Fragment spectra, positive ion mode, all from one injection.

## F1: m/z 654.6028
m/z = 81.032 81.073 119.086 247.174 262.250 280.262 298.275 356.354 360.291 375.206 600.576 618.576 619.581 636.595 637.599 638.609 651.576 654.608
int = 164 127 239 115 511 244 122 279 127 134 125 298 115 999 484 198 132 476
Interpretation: Probably Cer 40:1;O4, C40H79NO5, as [M+H]+. RT = 9.9 min

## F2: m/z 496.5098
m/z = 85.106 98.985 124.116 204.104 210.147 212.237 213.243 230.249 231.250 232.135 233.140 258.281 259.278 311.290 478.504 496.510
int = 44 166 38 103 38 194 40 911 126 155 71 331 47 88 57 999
label = - - - - - - - [C14H32NO+] - - - [C16H36NO+] - - [C32H64NO+ (H2O lost)] [C32H66NO2+ precursor]
Interpretation: C32H66NO2+; most likely C32H65NO2 as [M+H]+. No structure assigned. Likely class: Fatty Acyls. Confidence 0.70. RT = 10.0 min

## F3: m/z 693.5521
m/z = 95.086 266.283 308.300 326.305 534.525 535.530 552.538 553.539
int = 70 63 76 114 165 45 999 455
label = [C7H11+] - - [C20H40NO2+] [C35H68NO2+] - [C35H70NO3+] -
Interpretation: Probably PE-Cer 35:0;O3, C37H77N2O7P, as [M+H]+. Confidence 0.88. RT = 10.1 min

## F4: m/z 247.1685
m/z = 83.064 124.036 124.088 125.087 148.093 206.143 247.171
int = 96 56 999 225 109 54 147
label = - - [C6H10N3+] - - - [C12H19N6+ precursor]
Interpretation: Tentative composition C12H19N6+. This spectrum alone may not be enough to confirm it. Confidence 0.73. RT = 10.1 min

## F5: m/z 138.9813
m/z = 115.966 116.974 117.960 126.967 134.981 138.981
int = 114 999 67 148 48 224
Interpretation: Likely inorganic or metal-containing ion. Confidence 0.80. RT = 10.3 min

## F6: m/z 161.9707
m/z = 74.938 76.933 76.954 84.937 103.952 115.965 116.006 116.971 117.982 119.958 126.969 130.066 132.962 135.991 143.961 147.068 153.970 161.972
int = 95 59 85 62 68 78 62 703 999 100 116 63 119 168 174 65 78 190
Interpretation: Likely inorganic or metal-containing ion. Confidence 0.65. RT = 10.3 min

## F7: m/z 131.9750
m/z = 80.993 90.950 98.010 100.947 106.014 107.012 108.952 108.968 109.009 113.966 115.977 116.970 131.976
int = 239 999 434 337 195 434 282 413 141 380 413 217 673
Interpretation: Tentative composition C3H2NO3S+. Possibly formed in the source. Much of the strong signal is not assigned to this ion. RT = 10.3 min

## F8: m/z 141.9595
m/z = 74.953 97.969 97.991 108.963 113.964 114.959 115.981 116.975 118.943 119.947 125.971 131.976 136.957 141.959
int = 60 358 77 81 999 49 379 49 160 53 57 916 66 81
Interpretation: Likely inorganic or metal-containing ion. Confidence 0.80. RT = 10.5 min

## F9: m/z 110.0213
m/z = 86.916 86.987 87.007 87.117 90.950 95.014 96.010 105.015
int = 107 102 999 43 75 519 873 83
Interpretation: No formula scored well. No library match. RT = 10.5 min

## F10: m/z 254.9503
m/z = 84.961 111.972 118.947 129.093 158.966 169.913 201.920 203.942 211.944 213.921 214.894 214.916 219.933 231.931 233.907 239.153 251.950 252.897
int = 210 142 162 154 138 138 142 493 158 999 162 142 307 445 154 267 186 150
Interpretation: Likely inorganic or metal-containing ion. Confidence 0.65. RT = 10.6 min

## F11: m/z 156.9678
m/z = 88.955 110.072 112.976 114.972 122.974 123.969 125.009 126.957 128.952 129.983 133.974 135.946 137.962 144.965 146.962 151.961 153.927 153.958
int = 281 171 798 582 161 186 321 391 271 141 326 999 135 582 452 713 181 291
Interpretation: Likely inorganic or metal-containing ion. Confidence 0.80. RT = 10.6 min

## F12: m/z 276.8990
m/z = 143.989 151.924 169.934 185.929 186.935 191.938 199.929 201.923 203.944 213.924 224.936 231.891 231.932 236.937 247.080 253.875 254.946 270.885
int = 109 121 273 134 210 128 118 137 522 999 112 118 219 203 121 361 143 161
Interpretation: Likely inorganic or metal-containing ion. Confidence 0.65. RT = 10.7 min

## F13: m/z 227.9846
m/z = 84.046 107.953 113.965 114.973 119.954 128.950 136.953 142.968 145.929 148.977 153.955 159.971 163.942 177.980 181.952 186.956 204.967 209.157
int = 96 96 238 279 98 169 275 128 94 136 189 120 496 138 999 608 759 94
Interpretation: Likely inorganic or metal-containing ion. Confidence 0.80. RT = 11.2 min

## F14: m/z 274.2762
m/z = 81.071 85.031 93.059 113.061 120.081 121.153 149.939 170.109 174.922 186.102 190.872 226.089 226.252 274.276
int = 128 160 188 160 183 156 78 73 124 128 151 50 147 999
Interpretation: Tentative composition C16H36NO2+. This scan alone may not settle the call. RT = 11.6 min

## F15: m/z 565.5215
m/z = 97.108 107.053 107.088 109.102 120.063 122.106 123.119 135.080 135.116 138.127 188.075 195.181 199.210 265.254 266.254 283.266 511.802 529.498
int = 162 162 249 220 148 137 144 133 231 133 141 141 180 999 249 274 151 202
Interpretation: The ion is C36H69O4+. Much of the strong signal is not assigned to this ion. RT = 11.8 min

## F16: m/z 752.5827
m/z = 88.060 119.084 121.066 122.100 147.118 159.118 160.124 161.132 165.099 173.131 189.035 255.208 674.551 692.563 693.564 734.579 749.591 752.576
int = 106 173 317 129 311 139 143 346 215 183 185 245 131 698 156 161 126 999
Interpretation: Mass differences fit C2H4O2 to 692.563. By mass alone: 159.118 C12H15+, 147.118 C11H15+. No formula scored well. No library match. RT = 11.8 min

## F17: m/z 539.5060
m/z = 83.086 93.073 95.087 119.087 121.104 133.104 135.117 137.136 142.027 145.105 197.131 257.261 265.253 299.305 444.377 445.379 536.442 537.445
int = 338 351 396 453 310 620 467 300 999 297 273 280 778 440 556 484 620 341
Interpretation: By mass alone: 135.117 C10H15+, 119.087 C9H11+, 95.087 C7H11+, 83.086 C6H11+. No formula scored well. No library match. RT = 11.9 min

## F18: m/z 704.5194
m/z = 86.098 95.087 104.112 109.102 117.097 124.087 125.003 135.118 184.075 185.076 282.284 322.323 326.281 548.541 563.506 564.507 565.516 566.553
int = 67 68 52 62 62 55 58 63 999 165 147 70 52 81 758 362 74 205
label = [C5H12N+] [C7H11+] - [C8H13+] - - - [C10H15+] [C5H15NO4P+] - - - - [C36H70NO2+] [C36H67O4+] - - [C36H72NO3+]
Interpretation: The ion is C38H75NO8P+. Likely class: Glycerophospholipids. This scan alone may not settle the call. Confidence 0.92. RT = 11.9 min

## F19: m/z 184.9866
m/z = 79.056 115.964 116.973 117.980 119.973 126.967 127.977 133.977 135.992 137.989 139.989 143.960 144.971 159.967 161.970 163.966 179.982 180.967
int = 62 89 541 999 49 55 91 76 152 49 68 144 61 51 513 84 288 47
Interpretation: Likely inorganic or metal-containing ion. Confidence 0.80. RT = 12.7 min

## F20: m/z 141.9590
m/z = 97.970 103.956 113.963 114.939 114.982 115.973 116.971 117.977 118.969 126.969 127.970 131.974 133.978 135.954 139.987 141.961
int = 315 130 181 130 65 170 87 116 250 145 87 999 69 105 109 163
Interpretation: Likely inorganic or metal-containing ion. Confidence 0.80. RT = 12.8 min

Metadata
Organism: Homo sapiens
Instrument: maXis
Preparation in this study: Fecal extracts analysed by untargeted LC-MS/MS on a Bruker maXis qTOF mass spectrometer.
Material: feces
Method: maXis qTOF LC-MS/MS
Plant types per week: fewer than 5
Study: Feature-Based Molecular Networking Workshop - American Gut subset with metadata for plant consumption
Tags: AMG, workshop, feature-based molecular networking
